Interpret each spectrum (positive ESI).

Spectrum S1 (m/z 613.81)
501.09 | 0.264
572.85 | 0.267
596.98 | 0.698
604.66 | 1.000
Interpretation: Likely inorganic or metal-containing ion. Retention 333 s. Energy setting: 35.

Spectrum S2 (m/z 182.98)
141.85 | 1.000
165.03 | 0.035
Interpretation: Likely inorganic or metal-containing ion. Retention 360 s. Energy setting: 35.

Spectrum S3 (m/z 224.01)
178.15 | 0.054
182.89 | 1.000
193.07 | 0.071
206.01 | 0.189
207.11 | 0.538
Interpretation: Likely inorganic or metal-containing ion. A better scan would help confirm this. Retention 362 s. Energy setting: 35.

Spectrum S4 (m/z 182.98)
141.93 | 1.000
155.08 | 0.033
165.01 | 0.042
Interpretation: Likely inorganic or metal-containing ion. Retention 392 s. Energy setting: 35.

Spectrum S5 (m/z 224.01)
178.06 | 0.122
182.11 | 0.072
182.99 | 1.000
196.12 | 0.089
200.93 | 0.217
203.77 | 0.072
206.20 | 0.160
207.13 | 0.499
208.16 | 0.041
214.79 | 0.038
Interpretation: Likely inorganic or metal-containing ion. A better scan would help confirm this. Retention 421 s. Energy setting: 35.

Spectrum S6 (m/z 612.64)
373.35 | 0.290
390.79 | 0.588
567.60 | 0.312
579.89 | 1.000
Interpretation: Likely inorganic or metal-containing ion. Retention 429 s. Energy setting: 35.

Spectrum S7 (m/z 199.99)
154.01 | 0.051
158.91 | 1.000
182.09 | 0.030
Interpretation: Likely inorganic or metal-containing ion. Retention 431 s. Energy setting: 35.

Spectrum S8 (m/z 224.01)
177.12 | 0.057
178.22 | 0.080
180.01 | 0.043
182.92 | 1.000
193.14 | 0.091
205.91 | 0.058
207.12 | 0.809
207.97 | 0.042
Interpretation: Likely inorganic or metal-containing ion. A better scan would help confirm this. Retention 443 s. Energy setting: 35.

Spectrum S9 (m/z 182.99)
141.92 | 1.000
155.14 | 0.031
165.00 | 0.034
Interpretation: Likely inorganic or metal-containing ion. Retention 449 s. Energy setting: 35.

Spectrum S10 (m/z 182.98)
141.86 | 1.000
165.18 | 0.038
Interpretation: Likely inorganic or metal-containing ion. Retention 456 s. Energy setting: 35.

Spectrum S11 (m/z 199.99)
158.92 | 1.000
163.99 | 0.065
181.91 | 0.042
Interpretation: Likely inorganic or metal-containing ion. Retention 459 s. Energy setting: 35.

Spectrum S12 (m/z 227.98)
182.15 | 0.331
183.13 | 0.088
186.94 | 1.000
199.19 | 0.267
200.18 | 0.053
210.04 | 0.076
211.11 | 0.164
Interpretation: Likely inorganic or metal-containing ion. A better scan would help confirm this. Retention 465 s. Energy setting: 35.

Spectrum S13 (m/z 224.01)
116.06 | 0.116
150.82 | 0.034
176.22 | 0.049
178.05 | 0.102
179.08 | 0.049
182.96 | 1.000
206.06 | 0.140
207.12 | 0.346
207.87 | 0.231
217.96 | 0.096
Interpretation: Likely inorganic or metal-containing ion. A better scan would help confirm this. Retention 481 s. Energy setting: 35.

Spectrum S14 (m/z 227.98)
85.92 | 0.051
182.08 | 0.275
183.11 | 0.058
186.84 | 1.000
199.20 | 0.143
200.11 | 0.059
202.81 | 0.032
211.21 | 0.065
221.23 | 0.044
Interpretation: Likely inorganic or metal-containing ion. A better scan would help confirm this. Retention 485 s. Energy setting: 35.

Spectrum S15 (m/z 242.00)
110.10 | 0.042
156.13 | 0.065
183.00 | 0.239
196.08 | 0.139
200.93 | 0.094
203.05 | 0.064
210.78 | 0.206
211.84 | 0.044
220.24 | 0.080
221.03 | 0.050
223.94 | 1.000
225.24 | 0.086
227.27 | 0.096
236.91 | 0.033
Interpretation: Likely inorganic or metal-containing ion. A better scan would help confirm this. Retention 575 s. Energy setting: 35.

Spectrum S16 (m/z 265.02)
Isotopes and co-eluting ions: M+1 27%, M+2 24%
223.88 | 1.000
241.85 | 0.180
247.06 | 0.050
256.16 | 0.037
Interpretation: Likely inorganic or metal-containing ion. Retention 584 s. Energy setting: 35.

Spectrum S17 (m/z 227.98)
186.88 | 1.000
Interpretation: Likely inorganic or metal-containing ion. Retention 6313 s. Energy setting: 35.

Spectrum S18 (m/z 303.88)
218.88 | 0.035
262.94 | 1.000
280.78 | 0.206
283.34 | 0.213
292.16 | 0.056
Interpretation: Likely inorganic or metal-containing ion. Retention 6313 s. Energy setting: 35.

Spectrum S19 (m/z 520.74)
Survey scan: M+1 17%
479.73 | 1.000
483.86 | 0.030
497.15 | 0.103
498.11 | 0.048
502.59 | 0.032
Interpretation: Likely inorganic or metal-containing ion. Retention 6321 s. Energy setting: 35.

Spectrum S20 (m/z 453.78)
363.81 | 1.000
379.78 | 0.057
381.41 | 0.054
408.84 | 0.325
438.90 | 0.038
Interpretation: Likely inorganic or metal-containing ion. Retention 6325 s. Energy setting: 35.

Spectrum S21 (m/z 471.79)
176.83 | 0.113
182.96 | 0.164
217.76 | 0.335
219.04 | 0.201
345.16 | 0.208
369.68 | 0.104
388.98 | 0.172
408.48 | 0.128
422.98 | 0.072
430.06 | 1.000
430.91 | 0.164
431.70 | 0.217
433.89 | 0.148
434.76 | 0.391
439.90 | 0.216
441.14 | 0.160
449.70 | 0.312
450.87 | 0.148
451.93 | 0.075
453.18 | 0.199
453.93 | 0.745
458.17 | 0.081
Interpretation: Likely inorganic or metal-containing ion. Retention 6326 s. Energy setting: 35.

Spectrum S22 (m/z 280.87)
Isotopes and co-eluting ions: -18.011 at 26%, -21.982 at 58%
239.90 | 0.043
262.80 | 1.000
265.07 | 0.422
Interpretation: Likely inorganic or metal-containing ion. A better scan would help confirm this. Retention 6330 s. Energy setting: 35.

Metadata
Listed for the study as a whole: food metagenome, blank sample
MS platform: LTQ-FT (Thermo Fisher Scientific)
This injection: organism: food metagenome; food: Natto
Project: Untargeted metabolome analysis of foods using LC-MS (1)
